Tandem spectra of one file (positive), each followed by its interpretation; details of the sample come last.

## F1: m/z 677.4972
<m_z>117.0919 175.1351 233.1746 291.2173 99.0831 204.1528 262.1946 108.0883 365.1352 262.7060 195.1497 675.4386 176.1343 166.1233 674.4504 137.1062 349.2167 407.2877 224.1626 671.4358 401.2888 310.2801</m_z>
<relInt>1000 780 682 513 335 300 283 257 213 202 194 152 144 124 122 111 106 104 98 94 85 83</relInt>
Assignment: Ion formula probably C40H69O8+. A better scan would help confirm this. Confidence 0.80. RT 8.1 min.
Peaks: 349.2167 C24H29O2+ | 291.2173 C15H31O5+ | 262.1946 C17H26O2+• | 233.1746 C12H25O4+ | 204.1528 C14H20O+• | 117.0919 C6H13O2+

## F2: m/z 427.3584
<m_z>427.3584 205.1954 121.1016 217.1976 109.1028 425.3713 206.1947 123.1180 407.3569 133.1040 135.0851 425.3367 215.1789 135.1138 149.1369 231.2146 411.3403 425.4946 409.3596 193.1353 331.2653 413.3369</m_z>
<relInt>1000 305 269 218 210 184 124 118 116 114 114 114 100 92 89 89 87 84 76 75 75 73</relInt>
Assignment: Composition C29H47O2+; not identified further. RT 7.9 min.

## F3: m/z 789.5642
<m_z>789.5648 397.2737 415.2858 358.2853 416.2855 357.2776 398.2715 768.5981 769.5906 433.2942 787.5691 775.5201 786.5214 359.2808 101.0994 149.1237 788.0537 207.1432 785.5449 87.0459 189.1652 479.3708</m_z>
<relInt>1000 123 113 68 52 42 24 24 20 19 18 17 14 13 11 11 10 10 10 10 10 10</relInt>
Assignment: Ion formula probably C48H78NaO7+. Confidence 0.58. RT 8.1 min.
Peaks: 789.5648 C48H78NaO7+ precursor | 479.3708 C27H52NaO5+ | 357.2776 C22H38NaO2+ | 189.1652 C14H21+
Structure candidates for C48H78O7 [M+Na]+, most likely first: CC(CCC(=O)OC1CCC2(C)C(C1)CC(O)C1C2CCC2(C)C(C(C)CCC(=O)O)CCC12)C1CCC2C3C(O)CC4CC(O)CCC4(C)C3CCC12C (0.15) | CC(CCC(=O)OC1CCC2(C)C(CCC3C2CC(O)C2(C)C(C(C)CCC(=O)O)CCC32)C1)C1CCC2C3CCC4CC(O)CCC4(C)C3CC(O)C12C (0.07) | CC(CCC(=O)O)C1CCC2C3C(O)CC4CC(OC(=O)CCC(C)C5CCC6C7CCC8CC(O)CCC8(C)C7CC(O)C56C)CCC4(C)C3CCC12C (0.05) | CC(CCC(=O)OC1CCC2(C)C(CCC3C2CC(O)C2(C)C(C(C)CCC(=O)O)CCC32)C1)C1CCC2C3C(O)CC4CC(O)CCC4(C)C3CCC12C (0.03) | something else (0.70)

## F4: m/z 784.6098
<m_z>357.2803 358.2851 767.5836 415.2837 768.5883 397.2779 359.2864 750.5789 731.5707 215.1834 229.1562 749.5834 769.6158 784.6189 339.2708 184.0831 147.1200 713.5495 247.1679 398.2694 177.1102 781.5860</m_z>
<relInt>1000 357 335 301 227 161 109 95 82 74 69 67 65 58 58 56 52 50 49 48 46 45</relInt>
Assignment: Likely CC(CCC(=O)OC(=O)CCC(C)C1CCC2C3C(O)CC4CC(O)CCC4(C)C3CCC12C)C1CCC2C3C(O)CC4CC(O)CCC4(C)C3CCC12C or a close isomer (C48H78O7, [M+NH4]+). Likely class: Steroids and steroid derivatives. Confidence 0.84. RT 8.1 min.
Peaks: 784.6189 C48H82NO7+ precursor | 768.5883 C48H80O7+• | 767.5836 C48H79O7+ | 713.5495 C48H73O4+ | 415.2837 C26H39O4+ | 398.2694 C25H36NO3+ | 357.2803 C24H37O2+ | 339.2708 C24H35O+ | 184.0831 C5H14NO6+
Structure candidates for C48H78O7 [M+NH4]+, most likely first: CC(CCC(=O)OC1CCC2(C)C(C1)CC(O)C1C2CCC2(C)C(C(C)CCC(=O)O)CCC12)C1CCC2C3C(O)CC4CC(O)CCC4(C)C3CCC12C (0.18) | CC(CCC(=O)OC(=O)CCC(C)C1CCC2C3C(O)CC4CC(O)CCC4(C)C3CCC12C)C1CCC2C3C(O)CC4CC(O)CCC4(C)C3CCC12C (0.16) | CC(CCC(=O)O)C1CCC2C3C(O)CC4CC(OC(=O)CCC(C)C5CCC6C7CCC8CC(O)CCC8(C)C7CC(O)C56C)CCC4(C)C3CCC12C (0.16) | CC(CCC(=O)OC1CCC2(C)C(CCC3C2CC(O)C2(C)C(C(C)CCC(=O)O)CCC32)C1)C1CCC2C3C(O)CC4CC(O)CCC4(C)C3CCC12C (0.05) | CC(CCC(=O)OC1CC2CC(O)CCC2(C)C2CCC3(C)C(C(C)CCC(=O)O)CCC3C12)C1CCC2C3C(O)CC4CC(O)CCC4(C)C3CCC12C (0.04) | something else (0.41)

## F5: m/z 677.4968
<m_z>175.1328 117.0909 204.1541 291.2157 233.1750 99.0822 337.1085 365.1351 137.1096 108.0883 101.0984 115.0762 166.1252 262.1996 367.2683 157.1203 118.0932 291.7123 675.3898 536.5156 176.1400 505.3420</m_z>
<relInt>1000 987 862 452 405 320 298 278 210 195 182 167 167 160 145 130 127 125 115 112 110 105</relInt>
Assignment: Ion formula probably C40H69O8+. A better scan would help confirm this. RT 8.0 min.

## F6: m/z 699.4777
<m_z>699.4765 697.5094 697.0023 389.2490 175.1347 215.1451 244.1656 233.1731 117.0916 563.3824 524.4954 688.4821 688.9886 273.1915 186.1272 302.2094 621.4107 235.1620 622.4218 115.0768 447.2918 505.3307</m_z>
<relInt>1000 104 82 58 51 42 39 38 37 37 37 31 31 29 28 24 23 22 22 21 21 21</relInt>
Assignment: By mass alone: 115.0768 C6H11O2+. No confident formula. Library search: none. RT 8.1 min.

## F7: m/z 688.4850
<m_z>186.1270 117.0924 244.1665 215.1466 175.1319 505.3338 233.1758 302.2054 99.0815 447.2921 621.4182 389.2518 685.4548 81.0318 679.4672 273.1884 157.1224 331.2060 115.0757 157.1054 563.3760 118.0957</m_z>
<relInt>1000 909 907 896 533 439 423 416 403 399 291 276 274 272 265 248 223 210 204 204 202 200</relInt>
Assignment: By mass alone: 117.0924 C6H13O2+, 99.0815 C6H11O+. No confident formula. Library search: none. RT 8.1 min.

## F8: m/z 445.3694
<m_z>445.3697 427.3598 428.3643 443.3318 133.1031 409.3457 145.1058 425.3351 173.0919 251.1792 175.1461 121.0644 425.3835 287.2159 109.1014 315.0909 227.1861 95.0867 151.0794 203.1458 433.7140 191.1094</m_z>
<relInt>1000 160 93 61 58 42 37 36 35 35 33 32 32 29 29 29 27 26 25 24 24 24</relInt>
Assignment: Composition C29H49O3+; not identified further. RT 7.9 min.

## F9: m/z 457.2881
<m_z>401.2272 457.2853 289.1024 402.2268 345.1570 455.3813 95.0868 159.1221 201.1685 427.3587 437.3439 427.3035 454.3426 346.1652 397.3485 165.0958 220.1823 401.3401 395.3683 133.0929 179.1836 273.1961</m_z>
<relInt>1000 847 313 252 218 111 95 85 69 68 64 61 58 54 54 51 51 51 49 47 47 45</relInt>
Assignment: Neutral losses: C4H8 to 401.2272. By mass alone: 95.0868 C7H11+. No confident formula. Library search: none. RT 7.9 min.

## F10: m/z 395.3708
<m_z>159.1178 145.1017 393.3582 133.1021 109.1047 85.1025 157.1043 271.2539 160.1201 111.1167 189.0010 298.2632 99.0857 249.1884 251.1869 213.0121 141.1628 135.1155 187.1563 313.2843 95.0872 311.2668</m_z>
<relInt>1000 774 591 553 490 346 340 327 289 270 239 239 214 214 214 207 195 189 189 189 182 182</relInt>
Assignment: By mass alone: 159.1178 C12H15+, 145.1017 C11H13+, 133.1021 C10H13+, 111.1167 C8H15+, 85.1025 C6H13+. No confident formula. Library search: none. RT 8.1 min.

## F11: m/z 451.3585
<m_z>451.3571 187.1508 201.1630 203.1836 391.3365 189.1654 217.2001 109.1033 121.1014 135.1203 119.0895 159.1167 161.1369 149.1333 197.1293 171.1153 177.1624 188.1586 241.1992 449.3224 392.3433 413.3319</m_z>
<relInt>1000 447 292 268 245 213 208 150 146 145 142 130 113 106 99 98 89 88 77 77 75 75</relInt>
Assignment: Composition C31H47O2+; not identified further. RT 7.9 min.

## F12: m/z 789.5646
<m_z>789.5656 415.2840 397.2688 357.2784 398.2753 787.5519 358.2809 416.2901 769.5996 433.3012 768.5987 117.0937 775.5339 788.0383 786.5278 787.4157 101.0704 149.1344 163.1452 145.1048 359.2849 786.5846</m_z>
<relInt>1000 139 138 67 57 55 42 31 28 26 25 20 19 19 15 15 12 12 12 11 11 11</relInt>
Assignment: Ion formula probably C48H78NaO7+. RT 8.1 min.

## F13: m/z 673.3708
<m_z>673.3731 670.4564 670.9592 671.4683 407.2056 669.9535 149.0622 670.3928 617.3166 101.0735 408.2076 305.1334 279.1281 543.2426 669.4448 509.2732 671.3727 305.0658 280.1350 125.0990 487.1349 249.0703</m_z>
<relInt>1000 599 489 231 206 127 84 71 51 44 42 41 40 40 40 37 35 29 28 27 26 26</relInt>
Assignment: Ion formula probably C39H54NaO8+. Another ion of the same compound would help confirm this. Some main peaks are unassigned, so the spectrum may be mixed. RT 7.9 min.

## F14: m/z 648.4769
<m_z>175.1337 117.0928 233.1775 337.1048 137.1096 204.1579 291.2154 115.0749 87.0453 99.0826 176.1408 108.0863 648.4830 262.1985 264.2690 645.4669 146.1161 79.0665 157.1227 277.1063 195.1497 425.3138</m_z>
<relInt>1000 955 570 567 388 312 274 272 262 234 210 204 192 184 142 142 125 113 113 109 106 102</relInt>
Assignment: By mass alone: 117.0928 C6H13O2+, 87.0453 C4H7O2+. No confident formula. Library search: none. RT 7.9 min.

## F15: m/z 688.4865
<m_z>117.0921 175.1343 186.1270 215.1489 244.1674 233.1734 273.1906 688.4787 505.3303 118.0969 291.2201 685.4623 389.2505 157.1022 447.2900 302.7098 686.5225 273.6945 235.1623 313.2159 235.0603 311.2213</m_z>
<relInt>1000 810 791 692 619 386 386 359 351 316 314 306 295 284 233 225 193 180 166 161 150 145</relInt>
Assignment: By mass alone: 157.1022 C12H13+, 117.0921 C6H13O2+. No confident formula. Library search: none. RT 8.0 min.

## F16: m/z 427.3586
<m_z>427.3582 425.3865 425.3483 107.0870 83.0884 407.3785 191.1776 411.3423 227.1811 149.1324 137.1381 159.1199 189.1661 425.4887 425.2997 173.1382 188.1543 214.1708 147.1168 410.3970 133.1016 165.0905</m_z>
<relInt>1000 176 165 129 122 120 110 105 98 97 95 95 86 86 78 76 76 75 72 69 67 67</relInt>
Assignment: Ion formula probably C29H47O2+. RT 8.2 min.

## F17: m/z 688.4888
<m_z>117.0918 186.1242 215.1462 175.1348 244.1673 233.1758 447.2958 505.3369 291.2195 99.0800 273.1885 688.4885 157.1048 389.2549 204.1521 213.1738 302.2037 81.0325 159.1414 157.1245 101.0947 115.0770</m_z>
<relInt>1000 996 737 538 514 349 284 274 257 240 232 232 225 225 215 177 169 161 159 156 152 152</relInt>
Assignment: By mass alone: 115.0770 C6H11O2+. No confident formula. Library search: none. RT 8.1 min.

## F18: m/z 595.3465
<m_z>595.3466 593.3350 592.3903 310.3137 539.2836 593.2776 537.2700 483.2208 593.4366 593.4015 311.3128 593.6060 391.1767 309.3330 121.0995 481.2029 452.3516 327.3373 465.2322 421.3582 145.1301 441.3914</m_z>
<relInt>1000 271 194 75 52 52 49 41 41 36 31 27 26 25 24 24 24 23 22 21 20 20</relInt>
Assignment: Ion formula probably C30H52NaO10+. Another ion of the same compound would help confirm this. RT 7.9 min.

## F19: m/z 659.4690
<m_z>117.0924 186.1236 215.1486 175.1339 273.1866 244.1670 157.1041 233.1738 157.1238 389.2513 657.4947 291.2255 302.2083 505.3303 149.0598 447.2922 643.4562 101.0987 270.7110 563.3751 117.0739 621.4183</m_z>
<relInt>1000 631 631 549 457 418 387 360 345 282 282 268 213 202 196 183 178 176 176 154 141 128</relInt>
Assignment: By mass alone: 157.1238 C9H17O2+, 117.0924 C6H13O2+. No confident formula. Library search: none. RT 7.9 min.

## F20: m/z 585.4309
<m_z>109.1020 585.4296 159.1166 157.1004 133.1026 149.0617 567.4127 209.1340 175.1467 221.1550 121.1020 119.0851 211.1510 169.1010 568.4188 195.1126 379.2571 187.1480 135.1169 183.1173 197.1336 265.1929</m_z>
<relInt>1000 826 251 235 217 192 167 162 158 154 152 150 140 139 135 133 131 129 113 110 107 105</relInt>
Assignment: C40H57O3+; most likely C40H56O3 as [M+H]+. No structure assigned. Likely class: Prenol lipids. Confidence 0.76. RT 8.0 min.
Peaks: 585.4296 C40H57O3+ precursor | 221.1550 C14H21O2+ | 209.1340 C16H17+ | 197.1336 C15H17+ | 187.1480 C14H19+ | 183.1173 C14H15+ | 169.1010 C13H13+ | 159.1166 C12H15+ | 135.1169 C10H15+ | 133.1026 C10H13+ | 121.1020 C9H13+ | 119.0851 C9H11+ | 109.1020 C8H13+
Structure candidates for C40H56O3 [M+H]+, most likely first: Antheraxanthin, CC(C=CC=C(C)C=CC1=C(C)CC(O)CC1(C)C)=CC=CC=C(C)C=CC=C(C)C=CC12OC1(C)CC(O)CC2(C)C (0.24) | capsanthin, CC(C=CC=C(C)C=CC(=O)C1(C)CC(O)CC1(C)C)=CC=CC=C(C)C=CC=C(C)C=CC1=C(C)CC(O)CC1(C)C (0.21) | CC(=O)CCCC(C)(C)C(=O)C=CC(C)=CC=CC(C)=CC=CC=C(C)C=CC=C(C)C=CC12OC1(C)CCCC2(C)C (0.04) | something else (0.51)

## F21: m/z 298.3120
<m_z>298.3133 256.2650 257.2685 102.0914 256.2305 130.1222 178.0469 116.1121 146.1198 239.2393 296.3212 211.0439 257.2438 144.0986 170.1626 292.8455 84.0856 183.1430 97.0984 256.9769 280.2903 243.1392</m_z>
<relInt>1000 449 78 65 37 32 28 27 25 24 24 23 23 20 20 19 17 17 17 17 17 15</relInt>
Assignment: C19H40NO+; most likely C19H39NO as [M+H]+. No structure assigned. Likely class: Fatty Acyls. A better scan would help confirm this. Confidence 0.92. RT 7.9 min.
Peaks: 298.3133 C19H40NO+ precursor | 256.2650 C16H34NO+ | 239.2393 C16H31O+ | 130.1222 C7H16NO+ | 102.0914 C5H12NO+
Structure candidates for C19H39NO [M+H]+, most likely first: Palmitoylisopropylamide, CCCCCCCCCCCCCCCC(=O)NC(C)C (0.30) | Hexadecanoic acid propylamide, CCCCCCCCCCCCCCCC(=O)NCCC (0.03) | something else (0.67)

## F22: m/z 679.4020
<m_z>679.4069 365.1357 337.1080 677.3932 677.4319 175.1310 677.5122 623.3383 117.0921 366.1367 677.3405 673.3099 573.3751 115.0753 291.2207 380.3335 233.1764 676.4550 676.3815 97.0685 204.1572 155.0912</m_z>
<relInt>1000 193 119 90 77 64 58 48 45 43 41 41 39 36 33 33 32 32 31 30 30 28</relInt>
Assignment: Ion formula probably C37H59O11+. A better scan would help confirm this. RT 8.0 min.

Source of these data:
MS platform: maXis
Sample metadata: run type: blank
Study: Danone fermentation study
Keywords: fecal, fermentation, fermented foods
